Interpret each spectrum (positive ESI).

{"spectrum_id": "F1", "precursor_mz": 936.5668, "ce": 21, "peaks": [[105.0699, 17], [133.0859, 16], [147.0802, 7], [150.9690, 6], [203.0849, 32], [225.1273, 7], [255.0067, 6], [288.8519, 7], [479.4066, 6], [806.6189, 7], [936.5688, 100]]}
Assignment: Not annotated. Retention 26.6 min.

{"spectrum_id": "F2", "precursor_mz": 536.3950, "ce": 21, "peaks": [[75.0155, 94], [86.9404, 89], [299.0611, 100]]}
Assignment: Ion formula probably C31H54NO6+. This ion alone may not settle the call. Some main peaks are unassigned, so the spectrum may be mixed. Retention 27.5 min.

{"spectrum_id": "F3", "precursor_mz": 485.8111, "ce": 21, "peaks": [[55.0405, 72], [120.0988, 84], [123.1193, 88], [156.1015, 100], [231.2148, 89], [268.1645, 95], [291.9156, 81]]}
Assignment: Reads as inorganic or metal-containing ion. This scan alone may not settle the call. Estimated probability 0.78. Retention 26.3 min.

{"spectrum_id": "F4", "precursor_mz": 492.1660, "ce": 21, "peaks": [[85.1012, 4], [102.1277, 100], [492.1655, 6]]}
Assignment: Formula candidates: C27H26NO8+ 0.31. The spectrum may be mixed. Retention 26.9 min.

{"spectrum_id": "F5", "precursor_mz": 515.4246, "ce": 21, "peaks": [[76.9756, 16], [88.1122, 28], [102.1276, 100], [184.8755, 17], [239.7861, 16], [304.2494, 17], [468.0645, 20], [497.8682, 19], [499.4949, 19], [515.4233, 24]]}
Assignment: No annotation. Retention 26.6 min.

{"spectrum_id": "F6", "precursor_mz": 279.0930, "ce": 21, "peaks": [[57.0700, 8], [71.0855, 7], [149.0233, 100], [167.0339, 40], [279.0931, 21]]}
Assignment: Ion formula probably C18H16OP+. The call may need more than this one scan. Some main peaks are unassigned, so the spectrum may be mixed. Retention 27.1 min.

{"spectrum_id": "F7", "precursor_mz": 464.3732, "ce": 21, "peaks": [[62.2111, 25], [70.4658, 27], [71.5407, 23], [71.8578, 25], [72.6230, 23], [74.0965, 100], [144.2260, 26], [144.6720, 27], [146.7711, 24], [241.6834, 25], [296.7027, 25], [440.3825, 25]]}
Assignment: Ion formula probably C28H50NO4+. Some main peaks are unassigned, so the spectrum may be mixed. Retention 26.3 min.

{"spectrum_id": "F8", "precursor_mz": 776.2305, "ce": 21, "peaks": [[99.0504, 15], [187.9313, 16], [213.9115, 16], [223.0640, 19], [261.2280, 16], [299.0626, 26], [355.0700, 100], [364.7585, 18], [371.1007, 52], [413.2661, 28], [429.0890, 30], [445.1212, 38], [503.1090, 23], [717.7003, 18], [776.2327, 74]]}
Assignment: Reads as siloxane background ion. This scan alone may not settle the call. Estimated probability 0.93. Retention 27.4 min.

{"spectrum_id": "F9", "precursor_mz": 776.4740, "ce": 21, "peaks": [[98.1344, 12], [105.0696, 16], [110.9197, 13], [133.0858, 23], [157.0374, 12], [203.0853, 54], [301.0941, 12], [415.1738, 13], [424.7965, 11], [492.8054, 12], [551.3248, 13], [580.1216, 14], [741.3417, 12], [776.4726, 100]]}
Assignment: No annotation. Retention 26.9 min.

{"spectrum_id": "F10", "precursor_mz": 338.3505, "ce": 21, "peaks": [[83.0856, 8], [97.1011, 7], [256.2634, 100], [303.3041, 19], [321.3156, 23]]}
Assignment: No confident match or formula. Retention 27.5 min.

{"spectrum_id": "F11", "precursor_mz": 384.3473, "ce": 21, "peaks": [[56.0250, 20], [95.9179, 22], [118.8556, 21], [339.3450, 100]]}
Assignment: Ion formula probably C23H46NO3+. Some main peaks are unassigned, so the spectrum may be mixed. Retention 27.0 min.

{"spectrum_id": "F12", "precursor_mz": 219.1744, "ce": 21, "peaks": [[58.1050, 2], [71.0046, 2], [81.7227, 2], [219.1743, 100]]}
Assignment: Ion formula probably C15H23O+. This scan alone may not settle the call. Retention 27.2 min.

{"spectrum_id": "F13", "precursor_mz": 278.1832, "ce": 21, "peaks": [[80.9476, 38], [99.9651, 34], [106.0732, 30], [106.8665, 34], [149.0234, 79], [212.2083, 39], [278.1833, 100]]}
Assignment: Ion formula probably C17H25O3+. The selected precursor is its M+1 isotope peak. Retention 26.3 min.

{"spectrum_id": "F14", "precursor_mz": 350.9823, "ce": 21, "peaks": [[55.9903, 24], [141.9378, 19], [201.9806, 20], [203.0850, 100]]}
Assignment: Reads as inorganic or metal-containing ion. This scan alone may not settle the call. Estimated probability 0.78. Retention 26.3 min.

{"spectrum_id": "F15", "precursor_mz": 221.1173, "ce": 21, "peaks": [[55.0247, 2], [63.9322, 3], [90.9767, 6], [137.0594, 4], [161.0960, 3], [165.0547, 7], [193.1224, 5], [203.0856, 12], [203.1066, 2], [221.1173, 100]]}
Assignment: The ion is C13H17O3+. This scan alone may not settle the call. Retention 26.5 min.

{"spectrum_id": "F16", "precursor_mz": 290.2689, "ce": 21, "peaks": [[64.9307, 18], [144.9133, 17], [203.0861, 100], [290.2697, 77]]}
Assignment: Ion formula probably C16H36NO3+. Some main peaks are unassigned, so the spectrum may be mixed. Retention 26.2 min.

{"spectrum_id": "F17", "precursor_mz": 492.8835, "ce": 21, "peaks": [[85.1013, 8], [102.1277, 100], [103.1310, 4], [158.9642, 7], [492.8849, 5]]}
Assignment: Unassigned. The spectrum may be mixed. Retention 26.5 min.

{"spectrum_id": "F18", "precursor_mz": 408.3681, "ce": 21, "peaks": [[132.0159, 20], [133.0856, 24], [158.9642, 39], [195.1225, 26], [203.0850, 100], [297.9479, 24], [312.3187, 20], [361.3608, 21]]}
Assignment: Ion formula probably C22H50NO5+. Retention 26.9 min.

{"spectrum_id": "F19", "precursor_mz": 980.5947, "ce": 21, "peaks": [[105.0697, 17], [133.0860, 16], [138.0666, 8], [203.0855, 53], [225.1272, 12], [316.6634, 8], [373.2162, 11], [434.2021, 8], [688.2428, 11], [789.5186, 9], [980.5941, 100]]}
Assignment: No confident match or formula. Retention 26.6 min.

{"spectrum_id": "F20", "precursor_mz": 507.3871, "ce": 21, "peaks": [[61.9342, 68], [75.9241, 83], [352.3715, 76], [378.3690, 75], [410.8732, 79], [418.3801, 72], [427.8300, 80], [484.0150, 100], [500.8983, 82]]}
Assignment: Ion formula probably C30H52NO5+. The selected precursor is its M+1 isotope peak. Retention 27.2 min.

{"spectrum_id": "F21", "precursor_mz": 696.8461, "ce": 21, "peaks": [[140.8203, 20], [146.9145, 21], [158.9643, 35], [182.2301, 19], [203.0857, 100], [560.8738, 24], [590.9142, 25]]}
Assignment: Reads as inorganic or metal-containing ion. Estimated probability 0.65. Retention 26.3 min.

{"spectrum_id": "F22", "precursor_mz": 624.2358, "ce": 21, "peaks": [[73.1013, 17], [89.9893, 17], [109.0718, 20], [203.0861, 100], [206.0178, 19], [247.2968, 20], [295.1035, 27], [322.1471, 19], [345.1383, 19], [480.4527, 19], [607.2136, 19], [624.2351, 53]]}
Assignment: Unassigned. Retention 26.4 min.

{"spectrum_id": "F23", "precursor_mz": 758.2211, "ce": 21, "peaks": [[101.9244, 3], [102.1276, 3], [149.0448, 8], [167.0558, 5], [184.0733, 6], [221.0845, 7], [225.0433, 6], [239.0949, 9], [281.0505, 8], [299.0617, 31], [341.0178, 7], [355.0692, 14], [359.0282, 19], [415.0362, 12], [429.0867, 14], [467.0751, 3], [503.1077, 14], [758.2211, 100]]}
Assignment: Not annotated. Retention 26.9 min.

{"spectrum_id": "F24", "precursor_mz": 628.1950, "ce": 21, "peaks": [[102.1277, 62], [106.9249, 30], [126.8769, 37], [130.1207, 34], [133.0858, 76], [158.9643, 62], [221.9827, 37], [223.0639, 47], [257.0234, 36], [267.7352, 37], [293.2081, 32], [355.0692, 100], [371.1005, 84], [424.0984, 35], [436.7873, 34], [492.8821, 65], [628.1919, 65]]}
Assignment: Reads as siloxane background ion. This scan alone may not settle the call. Estimated probability 0.93. Retention 27.0 min.

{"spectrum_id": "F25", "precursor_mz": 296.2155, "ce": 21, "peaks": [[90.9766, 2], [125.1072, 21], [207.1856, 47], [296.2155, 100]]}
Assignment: Formula candidates: C16H30N3S+ 0.74. If right, neutral C16H29N3S, [M+H]+. If C16H30N3S+: main product ions: 207.1856 C13H23N2+, 125.1072 C7H13N2+. Retention 27.0 min.

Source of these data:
Sample origin: Homo sapiens; human cytomegalovirus
Acquired on: Thermo Orbitrap Exploris 240
Time: 72 hours post infection
Material: cultured primary fibroblast cells
Dose: 100 ug/mL
Treatment: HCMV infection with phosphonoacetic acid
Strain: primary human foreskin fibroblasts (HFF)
Method: positive mode, reversed phase C18
Title: Measuring PC lipids in HCMV infected fibroblasts treated with phosphonoacetic acid (PAA).
